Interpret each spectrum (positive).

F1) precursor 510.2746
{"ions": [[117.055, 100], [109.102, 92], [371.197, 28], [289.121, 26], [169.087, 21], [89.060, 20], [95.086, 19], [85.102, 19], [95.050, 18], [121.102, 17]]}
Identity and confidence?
Low-mass fragments fit 169.087 C9H13O3+, 121.102 C9H13+, 117.055 C5H9O3+, 109.102 C8H13+, 95.086 C7H11+, 95.050 C6H7O+, 89.060 C4H9O2+, 85.102 C6H13+. It comes off at 11.1 min.

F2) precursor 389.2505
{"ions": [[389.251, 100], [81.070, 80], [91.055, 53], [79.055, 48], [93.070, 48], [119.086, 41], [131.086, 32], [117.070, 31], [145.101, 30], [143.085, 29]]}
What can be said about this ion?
Low-mass fragments fit 145.101 C11H13+, 143.085 C11H11+, 131.086 C10H11+, 119.086 C9H11+, 117.070 C9H9+, 93.070 C7H9+, 91.055 C7H7+, 81.070 C6H9+, 79.055 C6H7+. Formula candidates: C18H38NaO7+ (92% of fragment height); C24H37O2S+ (96% of fragment height). It comes off at 11.3 min.

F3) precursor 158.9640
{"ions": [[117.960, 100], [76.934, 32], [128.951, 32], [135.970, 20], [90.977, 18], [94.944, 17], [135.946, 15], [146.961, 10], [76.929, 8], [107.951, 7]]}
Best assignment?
Likely inorganic or metal-containing ion. It comes off at 13.1 min.

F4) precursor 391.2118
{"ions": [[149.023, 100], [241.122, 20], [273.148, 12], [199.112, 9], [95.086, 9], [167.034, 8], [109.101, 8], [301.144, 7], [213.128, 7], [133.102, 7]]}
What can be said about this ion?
Likely formula C22H30O6 ([M+H]+, ion C22H31O6+). It comes off at 10.6 min.
Annotated peaks: 95.086 C7H11+; 109.101 C8H13+; 133.102 C10H13+; 149.023 C8H5O3+; 167.034 C8H7O4+; 199.112 C14H15O+; 213.128 C15H17O+; 241.122 C16H17O2+; 273.148 C17H21O3+; 301.144 C18H21O4+ loss of C4H10O2

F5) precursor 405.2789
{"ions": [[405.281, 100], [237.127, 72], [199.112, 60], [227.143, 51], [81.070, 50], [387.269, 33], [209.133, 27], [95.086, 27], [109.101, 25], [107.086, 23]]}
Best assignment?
Mass differences fit H2O to 387.269. Low-mass fragments fit 109.101 C8H13+, 107.086 C8H11+, 95.086 C7H11+, 81.070 C6H9+. It comes off at 11.0 min.

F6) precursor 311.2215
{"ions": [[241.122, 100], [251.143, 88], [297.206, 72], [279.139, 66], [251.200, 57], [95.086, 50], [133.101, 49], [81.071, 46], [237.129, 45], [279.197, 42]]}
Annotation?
Ion formula C18H31O4+; adduct and structure open. It comes off at 10.5 min.
Annotated peaks: 81.071 C6H9+; 95.086 C7H11+; 133.101 C10H13+; 279.197 C17H27O3+ loss of CH4O; 297.206 C17H29O4+ loss of CH2

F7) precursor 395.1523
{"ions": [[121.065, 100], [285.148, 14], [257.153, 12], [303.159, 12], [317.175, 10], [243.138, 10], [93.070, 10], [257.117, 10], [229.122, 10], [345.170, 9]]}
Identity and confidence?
Tentative composition C20H27O6S+. It comes off at 9.4 min.
Annotated peaks: 93.070 C7H9+; 121.065 C8H9O+; 229.122 C15H17O2+; 243.138 C16H19O2+; 257.117 C16H17O3+; 257.153 C17H21O2+; 285.148 C18H21O3+; 303.159 C18H23O4+ loss of C2H4O2S; 317.175 C19H25O4+ loss of CH2O2S; 345.170 C20H25O5+ loss of H2OS

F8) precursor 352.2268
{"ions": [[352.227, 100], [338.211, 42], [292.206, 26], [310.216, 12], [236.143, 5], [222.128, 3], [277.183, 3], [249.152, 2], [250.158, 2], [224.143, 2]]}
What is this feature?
Likely formula C23H29NO2 ([M+H]+, ion C23H30NO2+). It comes off at 11.2 min.
Annotated peaks: 222.128 C16H16N+; 292.206 C21H26N+ loss of C2H4O2; 338.211 C22H28NO2+ loss of CH2; 352.227 C23H30NO2+ (precursor)

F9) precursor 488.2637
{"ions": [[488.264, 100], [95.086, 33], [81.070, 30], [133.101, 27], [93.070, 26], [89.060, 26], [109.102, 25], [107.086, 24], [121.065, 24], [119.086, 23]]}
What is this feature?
Tentative composition C25H39NNaO7+. Another ion of the same compound would help confirm this. It comes off at 10.5 min.
Annotated peaks: 81.070 C6H9+; 93.070 C7H9+; 95.086 C7H11+; 107.086 C8H11+; 109.102 C8H13+; 119.086 C9H11+; 121.065 C8H9O+; 133.101 C10H13+; 488.264 C25H39NNaO7+ (precursor)

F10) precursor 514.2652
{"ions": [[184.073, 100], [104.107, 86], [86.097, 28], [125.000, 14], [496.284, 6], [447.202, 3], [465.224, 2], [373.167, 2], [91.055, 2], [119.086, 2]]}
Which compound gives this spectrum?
Low-mass fragments fit 104.107 C5H14NO+, 86.097 C5H12N+. It comes off at 9.4 min.

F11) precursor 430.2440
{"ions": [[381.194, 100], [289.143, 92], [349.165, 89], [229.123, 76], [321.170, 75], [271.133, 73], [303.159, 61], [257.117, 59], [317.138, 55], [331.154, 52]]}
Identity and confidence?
Likely formula C21H32O8 ([M+NH4]+, ion C21H36NO8+). It comes off at 9.7 min.
Annotated peaks: 229.123 C15H17O2+; 303.159 C18H23O4+; 317.138 C18H21O5+; 321.170 C18H25O5+; 331.154 C19H23O5+ loss of C2H13NO3; 349.165 C19H25O6+ loss of C2H11NO2

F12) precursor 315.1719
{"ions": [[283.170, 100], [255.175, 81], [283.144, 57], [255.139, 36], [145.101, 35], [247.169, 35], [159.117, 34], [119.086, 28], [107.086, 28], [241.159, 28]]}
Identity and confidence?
Low-mass fragments fit 159.117 C12H15+, 145.101 C11H13+, 119.086 C9H11+, 107.086 C8H11+. It comes off at 10.3 min.

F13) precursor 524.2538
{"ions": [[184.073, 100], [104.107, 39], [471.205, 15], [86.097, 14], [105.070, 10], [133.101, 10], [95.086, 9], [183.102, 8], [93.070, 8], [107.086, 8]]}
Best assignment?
Low-mass fragments fit 133.101 C10H13+, 107.086 C8H11+, 105.070 C8H9+, 104.107 C5H14NO+, 95.086 C7H11+, 93.070 C7H9+, 86.097 C5H12N+. Formula candidates: C32H34N3O4+ (91% of fragment height). It comes off at 10.7 min.

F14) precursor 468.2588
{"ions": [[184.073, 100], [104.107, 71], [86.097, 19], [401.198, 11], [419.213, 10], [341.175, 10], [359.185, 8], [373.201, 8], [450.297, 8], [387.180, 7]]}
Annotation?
Low-mass fragments fit 104.107 C5H14NO+, 86.097 C5H12N+. It comes off at 9.6 min.

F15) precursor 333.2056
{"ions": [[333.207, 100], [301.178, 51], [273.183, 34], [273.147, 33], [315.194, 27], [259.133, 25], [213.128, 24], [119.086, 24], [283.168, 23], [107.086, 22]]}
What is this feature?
Ion formula C20H29O4+; adduct and structure open. It comes off at 10.2 min.
Annotated peaks: 107.086 C8H11+; 119.086 C9H11+; 213.128 C15H17O+; 333.207 C20H29O4+ (precursor)

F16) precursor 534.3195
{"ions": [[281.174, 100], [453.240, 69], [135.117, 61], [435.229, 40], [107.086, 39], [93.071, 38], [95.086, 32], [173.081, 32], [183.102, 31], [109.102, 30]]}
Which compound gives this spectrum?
Low-mass fragments fit 135.117 C10H15+, 109.102 C8H13+, 107.086 C8H11+, 95.086 C7H11+, 93.071 C7H9+. It comes off at 11.0 min.

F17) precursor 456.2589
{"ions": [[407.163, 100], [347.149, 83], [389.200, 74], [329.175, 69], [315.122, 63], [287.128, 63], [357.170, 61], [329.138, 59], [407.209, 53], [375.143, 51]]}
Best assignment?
Likely formula C23H34O8 ([M+NH4]+, ion C23H38NO8+). Some main peaks are unassigned, so the spectrum may be mixed. It comes off at 9.4 min.

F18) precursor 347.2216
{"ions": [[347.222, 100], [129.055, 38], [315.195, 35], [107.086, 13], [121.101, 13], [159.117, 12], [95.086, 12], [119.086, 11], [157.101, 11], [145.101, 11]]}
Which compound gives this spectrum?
Likely formula C21H30O4 ([M+H]+, ion C21H31O4+). It comes off at 10.6 min.
Annotated peaks: 95.086 C7H11+; 107.086 C8H11+; 119.086 C9H11+; 121.101 C9H13+; 129.055 C6H9O3+; 145.101 C11H13+; 157.101 C12H13+; 159.117 C12H15+; 347.222 C21H31O4+ (precursor)

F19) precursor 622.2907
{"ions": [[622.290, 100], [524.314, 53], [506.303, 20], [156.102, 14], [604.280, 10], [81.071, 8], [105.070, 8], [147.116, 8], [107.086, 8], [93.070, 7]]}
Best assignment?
Low-mass fragments fit 156.102 C8H14NO2+, 107.086 C8H11+, 105.070 C8H9+, 93.070 C7H9+, 81.071 C6H9+. It comes off at 10.2 min.

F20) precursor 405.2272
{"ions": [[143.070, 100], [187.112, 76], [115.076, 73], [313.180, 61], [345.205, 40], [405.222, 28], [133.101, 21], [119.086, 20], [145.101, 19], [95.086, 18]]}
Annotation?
Likely formula C23H32O6 ([M+H]+, ion C23H33O6+). It comes off at 10.5 min.
Annotated peaks: 95.086 C7H11+; 115.076 C6H11O2+; 119.086 C9H11+; 133.101 C10H13+; 143.070 C7H11O3+; 145.101 C11H13+; 187.112 C13H15O+; 313.180 C20H25O3+ loss of C3H8O3

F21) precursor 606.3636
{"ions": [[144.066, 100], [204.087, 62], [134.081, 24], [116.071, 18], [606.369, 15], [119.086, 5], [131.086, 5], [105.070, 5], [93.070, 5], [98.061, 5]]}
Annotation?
Formula candidates: C33H52NO9+ (100% of fragment height). Assuming C33H52NO9+: assigned ions: 204.087 C8H14NO5+, 131.086 C10H11+, 119.086 C9H11+, 105.070 C8H9+, 93.070 C7H9+. It comes off at 10.1 min.

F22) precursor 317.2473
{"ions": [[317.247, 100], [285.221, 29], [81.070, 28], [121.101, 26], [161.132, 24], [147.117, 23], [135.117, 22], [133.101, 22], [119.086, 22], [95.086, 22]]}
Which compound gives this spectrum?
Ion formula C21H33O2+; adduct and structure open. It comes off at 11.2 min.
Annotated peaks: 81.070 C6H9+; 95.086 C7H11+; 119.086 C9H11+; 121.101 C9H13+; 133.101 C10H13+; 135.117 C10H15+; 147.117 C11H15+; 161.132 C12H17+; 317.247 C21H33O2+ (precursor)

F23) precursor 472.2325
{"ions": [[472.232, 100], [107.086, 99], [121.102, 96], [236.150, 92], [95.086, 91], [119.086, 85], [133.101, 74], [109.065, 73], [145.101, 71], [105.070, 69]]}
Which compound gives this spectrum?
Tentative composition C26H34NO7+. It comes off at 10.1 min.
Annotated peaks: 95.086 C7H11+; 105.070 C8H9+; 107.086 C8H11+; 109.065 C7H9O+; 119.086 C9H11+; 121.102 C9H13+; 133.101 C10H13+; 145.101 C11H13+; 236.150 C10H22NO5+; 472.232 C26H34NO7+ (precursor)

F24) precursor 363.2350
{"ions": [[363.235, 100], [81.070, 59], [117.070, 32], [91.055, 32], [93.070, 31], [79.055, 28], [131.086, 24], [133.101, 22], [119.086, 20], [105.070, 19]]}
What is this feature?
Formula candidates: C22H35O2S+ (96% of fragment height). Assuming C22H35O2S+: peaks explained: 133.101 C10H13+, 131.086 C10H11+, 119.086 C9H11+, 117.070 C9H9+, 105.070 C8H9+, 93.070 C7H9+, 91.055 C7H7+, 81.070 C6H9+, 79.055 C6H7+. It comes off at 11.2 min.

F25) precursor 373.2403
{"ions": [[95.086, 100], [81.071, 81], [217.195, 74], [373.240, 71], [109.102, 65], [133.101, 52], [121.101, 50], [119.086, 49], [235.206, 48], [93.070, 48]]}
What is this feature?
Formula candidates: C20H37O4S+ (95% of fragment height); C23H34ClN2+ (90% of fragment height). Top candidate: [M+H]+ of C20H36O4S. Assuming C20H37O4S+: assigned ions: 235.206 C16H27O+, 217.195 C16H25+, 133.101 C10H13+, 121.101 C9H13+, 119.086 C9H11+, 109.102 C8H13+, 95.086 C7H11+, 93.070 C7H9+, 81.071 C6H9+. It comes off at 10.7 min.

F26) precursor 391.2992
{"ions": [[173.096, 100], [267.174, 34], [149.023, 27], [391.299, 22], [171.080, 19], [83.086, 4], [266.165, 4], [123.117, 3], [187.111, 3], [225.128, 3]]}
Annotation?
Tentative composition C28H39O+. This spectrum alone may not be enough to confirm it. It comes off at 12.3 min.
Annotated peaks: 83.086 C6H11+; 171.080 C12H11O+; 173.096 C12H13O+; 267.174 C19H23O+; 391.299 C28H39O+ (precursor)

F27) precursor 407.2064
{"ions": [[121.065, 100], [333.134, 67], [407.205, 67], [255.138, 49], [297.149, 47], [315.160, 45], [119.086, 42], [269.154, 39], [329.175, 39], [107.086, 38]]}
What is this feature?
Formula candidates: C22H31O7+ (96% of fragment height). Top candidate: [M+H]+ of C22H30O7. Assuming C22H31O7+: assigned ions: 333.134 C18H21O6+, 329.175 C20H25O4+, 315.160 C19H23O4+, 297.149 C19H21O3+, 269.154 C18H21O2+, 255.138 C17H19O2+, 121.065 C8H9O+, 119.086 C9H11+, 107.086 C8H11+. It comes off at 9.9 min.

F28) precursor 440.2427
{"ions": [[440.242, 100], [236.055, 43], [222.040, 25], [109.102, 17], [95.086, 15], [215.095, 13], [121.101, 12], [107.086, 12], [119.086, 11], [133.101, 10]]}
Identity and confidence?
Low-mass fragments fit 133.101 C10H13+, 121.101 C9H13+, 119.086 C9H11+, 109.102 C8H13+, 107.086 C8H11+, 95.086 C7H11+. It comes off at 11.0 min.

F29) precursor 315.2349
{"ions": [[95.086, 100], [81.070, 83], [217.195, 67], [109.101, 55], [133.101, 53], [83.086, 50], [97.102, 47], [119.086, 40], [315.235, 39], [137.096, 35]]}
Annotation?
Formula candidates: C18H35O2S+ (100% of fragment height). Assuming C18H35O2S+: fragments: 217.195 C16H25+, 137.096 C9H13O+, 133.101 C10H13+, 119.086 C9H11+, 109.101 C8H13+, 97.102 C7H13+, 95.086 C7H11+, 83.086 C6H11+, 81.070 C6H9+. It comes off at 11.3 min.

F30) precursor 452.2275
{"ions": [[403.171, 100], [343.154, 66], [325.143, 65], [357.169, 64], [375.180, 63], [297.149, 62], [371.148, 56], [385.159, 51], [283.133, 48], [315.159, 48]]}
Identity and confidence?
Likely formula C23H30O8 ([M+NH4]+, ion C23H34NO8+). Likely class: Prenol lipids. It comes off at 9.5 min.
Annotated peaks: 315.159 C19H23O4+; 325.143 C20H21O4+; 343.154 C20H23O5+; 357.169 C21H25O5+ loss of C2H9NO3; 375.180 C21H27O6+ loss of C2H7NO2

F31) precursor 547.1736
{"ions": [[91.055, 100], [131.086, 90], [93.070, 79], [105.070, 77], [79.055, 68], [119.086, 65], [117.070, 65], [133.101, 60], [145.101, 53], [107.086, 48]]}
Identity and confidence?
Low-mass fragments fit 145.101 C11H13+, 133.101 C10H13+, 131.086 C10H11+, 119.086 C9H11+, 117.070 C9H9+, 107.086 C8H11+, 105.070 C8H9+, 93.070 C7H9+, 91.055 C7H7+, 79.055 C6H7+. Formula candidates: C34H27O7+ (92% of fragment height). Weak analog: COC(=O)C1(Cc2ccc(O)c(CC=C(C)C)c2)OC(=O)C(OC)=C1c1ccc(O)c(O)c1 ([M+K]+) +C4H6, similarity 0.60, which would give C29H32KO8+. It comes off at 9.8 min.

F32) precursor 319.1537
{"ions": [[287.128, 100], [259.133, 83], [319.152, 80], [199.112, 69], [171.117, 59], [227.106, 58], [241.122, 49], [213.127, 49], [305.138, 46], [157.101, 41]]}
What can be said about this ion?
Mass differences fit CH4O to 287.128, C2H4O2 to 259.133, C6H10O5 to 157.101. Formula candidates: C18H23O5+ (62% of fragment height). Top candidate: [M+H]+ of C18H22O5. Assuming C18H23O5+: peaks explained: 287.128 C17H19O4+, 259.133 C16H19O3+, 241.122 C16H17O2+, 227.106 C15H15O2+, 213.127 C15H17O+, 199.112 C14H15O+, 171.117 C13H15+, 157.101 C12H13+. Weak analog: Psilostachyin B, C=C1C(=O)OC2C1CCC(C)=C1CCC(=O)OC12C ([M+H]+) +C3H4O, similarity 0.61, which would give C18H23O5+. It comes off at 9.4 min.

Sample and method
Source given for the study: environmental samples
MS platform: Q Exactive
Setting: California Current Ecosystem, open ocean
Extract: solid-phase extraction, PPL cartridge
Material: seawater dissolved organic matter
Project: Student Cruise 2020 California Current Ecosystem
